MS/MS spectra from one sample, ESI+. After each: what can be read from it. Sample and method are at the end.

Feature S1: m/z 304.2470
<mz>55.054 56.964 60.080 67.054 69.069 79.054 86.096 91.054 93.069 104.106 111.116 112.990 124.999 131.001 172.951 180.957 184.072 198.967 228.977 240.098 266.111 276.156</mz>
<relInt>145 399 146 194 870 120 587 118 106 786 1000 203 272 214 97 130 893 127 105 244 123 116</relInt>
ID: Small ions: 111.116 C8H15+, 104.106 C5H14NO+, 93.069 C7H9+, 91.054 C7H7+, 86.096 C5H12N+, 79.054 C6H7+, 69.069 C5H9+, 67.054 C5H7+, 60.080 C3H10N+, 55.054 C4H7+. RT = 13.1 min

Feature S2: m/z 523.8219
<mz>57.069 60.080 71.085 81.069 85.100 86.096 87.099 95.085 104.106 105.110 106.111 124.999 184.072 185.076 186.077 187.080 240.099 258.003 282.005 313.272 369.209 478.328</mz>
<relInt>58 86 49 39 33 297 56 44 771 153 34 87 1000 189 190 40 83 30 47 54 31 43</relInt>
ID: Small ions: 104.106 C5H14NO+, 86.096 C5H12N+, 60.080 C3H10N+, 57.069 C4H9+. RT = 13.1 min

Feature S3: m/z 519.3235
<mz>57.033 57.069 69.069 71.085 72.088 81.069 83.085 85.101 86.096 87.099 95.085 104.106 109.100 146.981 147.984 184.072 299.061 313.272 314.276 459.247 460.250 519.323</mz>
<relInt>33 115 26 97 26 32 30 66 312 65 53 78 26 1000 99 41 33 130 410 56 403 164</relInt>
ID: A weak lead: LPC 16:0, C24H50NO7P, [M+Na]+. The selected precursor is its M+1 isotope peak. Confidence 0.63. RT = 13.1 min

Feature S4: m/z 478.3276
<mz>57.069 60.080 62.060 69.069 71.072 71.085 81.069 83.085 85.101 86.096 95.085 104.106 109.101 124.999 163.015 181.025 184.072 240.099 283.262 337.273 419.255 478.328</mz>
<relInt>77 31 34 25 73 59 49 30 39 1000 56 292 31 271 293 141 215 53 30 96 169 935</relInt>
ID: Probably LPC 16:0, C24H50NO7P, as [M+H-H2O]+. Confidence 0.80. RT = 13.1 min.
Assigned peaks: m/z 57.069 C4H9+; m/z 71.085 C5H11+; m/z 81.069 C6H9+; m/z 86.096 C5H12N+; m/z 95.085 C7H11+; m/z 104.106 C5H14NO+; m/z 124.999 C2H6O4P+; m/z 163.015 C5H8O4P+; m/z 181.025 C5H10O5P+; m/z 184.072 C5H15NO4P+; m/z 478.328 C24H49NO6P+ (precursor)

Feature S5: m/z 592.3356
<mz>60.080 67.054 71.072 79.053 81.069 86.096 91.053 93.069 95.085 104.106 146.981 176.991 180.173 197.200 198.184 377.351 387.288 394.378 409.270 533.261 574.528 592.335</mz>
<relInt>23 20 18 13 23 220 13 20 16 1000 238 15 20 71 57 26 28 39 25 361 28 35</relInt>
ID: Probably LPC 22:5, C30H52NO7P, as [M+Na]+. Confidence 0.87. RT = 13.1 min.
Assigned peaks: m/z 86.096 C5H12N+; m/z 104.106 C5H14NO+; m/z 146.981 C2H5NaO4P+; m/z 198.184 C12H24NO+; m/z 533.261 C27H43NaO7P+ (loss of C3H9N); m/z 592.335 C30H52NNaO7P+ (precursor)

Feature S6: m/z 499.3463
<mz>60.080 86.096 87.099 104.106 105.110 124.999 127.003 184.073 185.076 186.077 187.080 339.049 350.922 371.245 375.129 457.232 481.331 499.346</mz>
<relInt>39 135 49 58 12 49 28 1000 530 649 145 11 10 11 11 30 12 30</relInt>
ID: Small ions: 104.106 C5H14NO+, 86.096 C5H12N+. RT = 13.1 min

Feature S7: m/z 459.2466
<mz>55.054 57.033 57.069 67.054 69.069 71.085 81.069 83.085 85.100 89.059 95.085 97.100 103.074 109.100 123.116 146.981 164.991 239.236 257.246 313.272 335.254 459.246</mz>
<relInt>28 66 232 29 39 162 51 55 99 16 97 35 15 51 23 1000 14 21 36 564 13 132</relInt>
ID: Tentative composition C21H41NaO7P+. Likely class: Glycerophospholipids. Confidence 0.59. RT = 13.1 min.
Assigned peaks: m/z 57.033 C3H5O+; m/z 57.069 C4H9+; m/z 71.085 C5H11+; m/z 81.069 C6H9+; m/z 83.085 C6H11+; m/z 85.100 C6H13+; m/z 95.085 C7H11+; m/z 109.100 C8H13+; m/z 146.981 C2H5NaO4P+; m/z 313.272 C19H37O3+ (loss of C2H4NaO4P); m/z 459.246 C21H41NaO7P+ (precursor)
Candidates for C21H41O7P [M+Na]+, with the chance of each: CCCCCCCCCCCCCCCC(=O)OCC(O)COP1(=O)OCCO1 (in silico) 12%; not listed 88%

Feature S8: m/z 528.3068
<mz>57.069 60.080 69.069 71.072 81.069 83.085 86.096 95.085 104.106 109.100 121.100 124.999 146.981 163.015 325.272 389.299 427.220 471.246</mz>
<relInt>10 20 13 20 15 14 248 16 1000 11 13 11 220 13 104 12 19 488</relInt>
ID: A weak lead: LPE 22:5, C27H46NO7P, [M+H]+. This scan alone may not settle the call. Confidence 0.54. RT = 13.1 min.
Assigned peaks: m/z 86.096 C5H12N+; m/z 104.106 C5H14NO+; m/z 325.272 C20H37O3+; m/z 471.246 C24H40O7P+ (loss of C3H7N)

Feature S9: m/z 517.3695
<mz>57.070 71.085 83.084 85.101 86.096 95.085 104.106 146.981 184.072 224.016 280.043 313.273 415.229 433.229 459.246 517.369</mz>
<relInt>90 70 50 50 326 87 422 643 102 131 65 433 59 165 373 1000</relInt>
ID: Small ions: 104.106 C5H14NO+, 95.085 C7H11+, 86.096 C5H12N+, 85.101 C6H13+, 83.084 C6H11+, 71.085 C5H11+, 57.070 C4H9+. RT = 13.1 min

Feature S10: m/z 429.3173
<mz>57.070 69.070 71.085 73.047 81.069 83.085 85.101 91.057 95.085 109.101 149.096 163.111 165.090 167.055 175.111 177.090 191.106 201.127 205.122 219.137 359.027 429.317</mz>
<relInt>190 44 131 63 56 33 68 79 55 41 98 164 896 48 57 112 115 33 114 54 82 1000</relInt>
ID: Likely siloxane background ion. This scan alone may not settle the call. Confidence 0.93. RT = 13.1 min

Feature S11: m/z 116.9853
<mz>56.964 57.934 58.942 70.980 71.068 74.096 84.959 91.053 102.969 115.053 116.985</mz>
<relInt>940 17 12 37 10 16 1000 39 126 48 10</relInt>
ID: Likely inorganic or metal-containing ion. Confidence 0.80. RT = 13.1 min

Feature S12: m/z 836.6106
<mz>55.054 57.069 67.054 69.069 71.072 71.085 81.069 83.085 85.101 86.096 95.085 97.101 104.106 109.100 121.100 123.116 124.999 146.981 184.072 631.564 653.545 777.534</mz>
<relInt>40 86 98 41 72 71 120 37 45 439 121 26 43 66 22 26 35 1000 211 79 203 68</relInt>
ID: Likely formula C46H88NO8P ([M+Na]+, ion C46H88NNaO8P+). Likely class: Glycerophospholipids. Confidence 0.85. RT = 13.2 min.
Assigned peaks: m/z 55.054 C4H7+; m/z 57.069 C4H9+; m/z 67.054 C5H7+; m/z 69.069 C5H9+; m/z 71.085 C5H11+; m/z 81.069 C6H9+; m/z 85.101 C6H13+; m/z 86.096 C5H12N+; m/z 95.085 C7H11+; m/z 104.106 C5H14NO+; m/z 109.100 C8H13+; m/z 146.981 C2H5NaO4P+; m/z 777.534 C43H79NaO8P+ (loss of C3H9N)

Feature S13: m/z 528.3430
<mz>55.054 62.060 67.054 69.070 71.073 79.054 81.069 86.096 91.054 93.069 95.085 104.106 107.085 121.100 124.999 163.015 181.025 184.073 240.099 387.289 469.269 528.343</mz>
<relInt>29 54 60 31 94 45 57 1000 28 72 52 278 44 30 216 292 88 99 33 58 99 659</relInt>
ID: Tentative composition C28H51NO6P+. Likely class: Glycerophospholipids. Confidence 0.85. RT = 13.2 min.
Assigned peaks: m/z 62.060 C2H8NO+; m/z 67.054 C5H7+; m/z 79.054 C6H7+; m/z 81.069 C6H9+; m/z 86.096 C5H12N+; m/z 93.069 C7H9+; m/z 95.085 C7H11+; m/z 104.106 C5H14NO+; m/z 107.085 C8H11+; m/z 124.999 C2H6O4P+; m/z 163.015 C5H8O4P+; m/z 181.025 C5H10O5P+; m/z 184.073 C5H15NO4P+; m/z 469.269 C25H42O6P+ (loss of C3H9N); m/z 528.343 C28H51NO6P+ (precursor)

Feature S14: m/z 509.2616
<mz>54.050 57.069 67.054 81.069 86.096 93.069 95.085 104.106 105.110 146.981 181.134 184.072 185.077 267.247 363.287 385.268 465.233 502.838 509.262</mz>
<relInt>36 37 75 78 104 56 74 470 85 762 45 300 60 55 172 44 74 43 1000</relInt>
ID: Small ions: 104.106 C5H14NO+, 95.085 C7H11+, 93.069 C7H9+, 86.096 C5H12N+, 81.069 C6H9+, 67.054 C5H7+. RT = 13.2 min

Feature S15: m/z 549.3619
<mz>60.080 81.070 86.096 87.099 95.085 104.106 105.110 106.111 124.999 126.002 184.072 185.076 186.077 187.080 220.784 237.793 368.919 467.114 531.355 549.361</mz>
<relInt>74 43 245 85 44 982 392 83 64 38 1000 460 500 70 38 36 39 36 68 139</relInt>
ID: Tentative composition C27H54N2O7P+. Another ion of the same compound would help confirm this. Confidence 0.55. RT = 13.2 min.
Assigned peaks: m/z 60.080 C3H10N+; m/z 81.070 C6H9+; m/z 86.096 C5H12N+; m/z 95.085 C7H11+; m/z 104.106 C5H14NO+; m/z 124.999 C2H6O4P+; m/z 184.072 C5H15NO4P+; m/z 186.077 C11H10N2O+•; m/z 549.361 C27H54N2O7P+ (precursor)

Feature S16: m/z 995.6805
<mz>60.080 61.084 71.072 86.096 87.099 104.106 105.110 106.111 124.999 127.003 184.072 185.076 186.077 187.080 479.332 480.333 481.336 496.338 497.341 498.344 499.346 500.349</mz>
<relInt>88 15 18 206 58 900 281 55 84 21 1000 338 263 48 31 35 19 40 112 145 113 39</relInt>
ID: Small ions: 104.106 C5H14NO+, 86.096 C5H12N+, 60.080 C3H10N+. RT = 13.2 min

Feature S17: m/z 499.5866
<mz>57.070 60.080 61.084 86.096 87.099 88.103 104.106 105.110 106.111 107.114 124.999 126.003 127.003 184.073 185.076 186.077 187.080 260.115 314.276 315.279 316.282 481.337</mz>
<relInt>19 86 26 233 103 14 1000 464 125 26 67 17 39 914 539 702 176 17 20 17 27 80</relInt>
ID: Small ions: 104.106 C5H14NO+, 86.096 C5H12N+, 60.080 C3H10N+. RT = 13.2 min

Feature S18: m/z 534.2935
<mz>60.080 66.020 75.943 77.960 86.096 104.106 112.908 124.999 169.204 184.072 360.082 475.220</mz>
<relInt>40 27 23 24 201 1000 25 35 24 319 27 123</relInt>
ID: Probably LPC 16:0, C24H50NO7P, as [M+K]+. Confidence 0.80. RT = 13.2 min.
Assigned peaks: m/z 60.080 C3H10N+; m/z 86.096 C5H12N+; m/z 104.106 C5H14NO+; m/z 475.220 C21H41KO7P+ (loss of C3H9N)

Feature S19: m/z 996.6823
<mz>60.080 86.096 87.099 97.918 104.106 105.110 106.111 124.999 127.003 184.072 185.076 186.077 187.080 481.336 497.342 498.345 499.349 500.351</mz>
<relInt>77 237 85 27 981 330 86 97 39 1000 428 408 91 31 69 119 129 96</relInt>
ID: Small ions: 104.106 C5H14NO+, 86.096 C5H12N+, 60.080 C3H10N+. RT = 13.2 min

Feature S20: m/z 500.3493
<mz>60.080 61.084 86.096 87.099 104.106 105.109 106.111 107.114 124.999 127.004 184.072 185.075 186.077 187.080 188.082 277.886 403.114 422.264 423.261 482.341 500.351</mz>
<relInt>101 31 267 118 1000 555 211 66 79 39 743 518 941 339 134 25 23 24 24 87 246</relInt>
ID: Small ions: 104.106 C5H14NO+, 86.096 C5H12N+, 60.080 C3H10N+. RT = 13.2 min

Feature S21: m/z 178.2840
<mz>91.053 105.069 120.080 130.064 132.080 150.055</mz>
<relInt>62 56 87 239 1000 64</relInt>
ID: Unassigned. RT = 13.2 min

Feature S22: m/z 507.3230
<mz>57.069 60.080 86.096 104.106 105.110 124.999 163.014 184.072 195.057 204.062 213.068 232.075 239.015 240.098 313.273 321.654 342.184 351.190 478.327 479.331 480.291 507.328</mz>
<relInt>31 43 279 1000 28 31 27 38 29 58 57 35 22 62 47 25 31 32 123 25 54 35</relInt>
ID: Small ions: 104.106 C5H14NO+, 86.096 C5H12N+. RT = 13.2 min

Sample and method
Source: Homo sapiens
Instrument: Orbitrap Fusion Lumos
Run details: group: suite 1 material A; method: C18 HSS T3, positive mode; material: plasma (NIST RM 8231 suite); extract: cold ethanol protein precipitation
Dataset: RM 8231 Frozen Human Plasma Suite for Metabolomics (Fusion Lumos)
